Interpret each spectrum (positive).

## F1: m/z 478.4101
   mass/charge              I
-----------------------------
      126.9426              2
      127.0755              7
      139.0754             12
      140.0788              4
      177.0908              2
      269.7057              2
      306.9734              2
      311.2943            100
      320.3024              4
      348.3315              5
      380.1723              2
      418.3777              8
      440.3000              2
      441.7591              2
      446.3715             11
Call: Low-mass fragments fit 127.0755 C7H11O2+. Observed at 1875 s.

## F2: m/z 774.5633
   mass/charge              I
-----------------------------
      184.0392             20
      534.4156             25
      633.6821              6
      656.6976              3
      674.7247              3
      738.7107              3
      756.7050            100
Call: Tentative composition C42H81NO9P+. Some main peaks are unassigned, so the spectrum may be mixed. Observed at 1913 s.

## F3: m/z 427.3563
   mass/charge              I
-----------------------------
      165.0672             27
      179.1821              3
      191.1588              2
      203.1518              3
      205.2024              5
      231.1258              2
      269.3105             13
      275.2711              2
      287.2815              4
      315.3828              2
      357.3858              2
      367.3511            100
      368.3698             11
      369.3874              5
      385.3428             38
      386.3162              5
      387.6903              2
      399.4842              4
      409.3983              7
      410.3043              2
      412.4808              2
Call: Tentative composition C29H47O2+. A better scan would help confirm this. Some main peaks are unassigned, so the spectrum may be mixed. Observed at 1928 s.

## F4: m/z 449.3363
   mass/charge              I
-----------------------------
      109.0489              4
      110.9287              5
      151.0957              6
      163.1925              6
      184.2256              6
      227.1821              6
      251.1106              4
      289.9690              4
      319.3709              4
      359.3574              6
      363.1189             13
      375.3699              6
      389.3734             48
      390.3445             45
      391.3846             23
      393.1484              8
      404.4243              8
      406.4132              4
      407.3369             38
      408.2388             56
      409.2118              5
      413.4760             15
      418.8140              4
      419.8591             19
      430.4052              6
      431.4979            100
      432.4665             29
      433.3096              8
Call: Tentative composition C29H46NaO2+. Another ion of the same compound would help confirm this. Some main peaks are unassigned, so the spectrum may be mixed. Observed at 1929 s.

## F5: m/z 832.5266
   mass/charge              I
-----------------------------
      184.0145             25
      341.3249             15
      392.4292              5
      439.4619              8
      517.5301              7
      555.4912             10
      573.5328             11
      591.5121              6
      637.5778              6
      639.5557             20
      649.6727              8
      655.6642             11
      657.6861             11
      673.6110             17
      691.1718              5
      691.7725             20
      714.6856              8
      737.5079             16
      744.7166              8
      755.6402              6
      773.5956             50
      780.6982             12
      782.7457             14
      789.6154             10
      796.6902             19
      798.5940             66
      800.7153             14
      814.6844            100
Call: Tentative composition C43H79NO12P+. A better scan would help confirm this. Some main peaks are unassigned, so the spectrum may be mixed. Observed at 1935 s.

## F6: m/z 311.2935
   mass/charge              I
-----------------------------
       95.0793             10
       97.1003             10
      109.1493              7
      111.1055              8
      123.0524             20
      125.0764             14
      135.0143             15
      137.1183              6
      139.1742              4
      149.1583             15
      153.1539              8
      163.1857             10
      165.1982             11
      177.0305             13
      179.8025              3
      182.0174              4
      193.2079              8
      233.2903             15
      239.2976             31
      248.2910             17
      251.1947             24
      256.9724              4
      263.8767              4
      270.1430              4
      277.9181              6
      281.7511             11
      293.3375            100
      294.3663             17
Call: Tentative composition C20H39O2+. Some main peaks are unassigned, so the spectrum may be mixed. Observed at 1936 s.

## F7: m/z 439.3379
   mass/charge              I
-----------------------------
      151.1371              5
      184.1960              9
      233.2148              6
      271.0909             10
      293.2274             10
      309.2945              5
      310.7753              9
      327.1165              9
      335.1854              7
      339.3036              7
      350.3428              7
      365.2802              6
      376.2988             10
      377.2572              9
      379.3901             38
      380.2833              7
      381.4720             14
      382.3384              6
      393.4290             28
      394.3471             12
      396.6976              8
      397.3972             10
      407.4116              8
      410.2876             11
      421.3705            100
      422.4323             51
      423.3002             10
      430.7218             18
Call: Ion formula C24H48NaO5+; adduct and structure open. Another ion of the same compound would help confirm this. Observed at 1940 s.

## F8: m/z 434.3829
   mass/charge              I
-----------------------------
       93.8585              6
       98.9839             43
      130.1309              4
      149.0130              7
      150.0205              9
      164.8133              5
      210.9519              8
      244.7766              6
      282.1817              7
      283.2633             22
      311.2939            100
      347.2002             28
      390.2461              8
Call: C24H52NO5+; most likely C24H48O5 as [M+NH4]+. No structure assigned. Some main peaks are unassigned, so the spectrum may be mixed. Observed at 1942 s.

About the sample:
Organism or sample type: Papio anubis
Acquired on: LTQ Orbitrap Velos (Thermo Scientific)
This injection: material: fetal cardiac tissue
Study: MetaboLights MTBLS426 - GNPS Sexual dimorphism in the fetal cardiac response to maternal nutrient restriction.
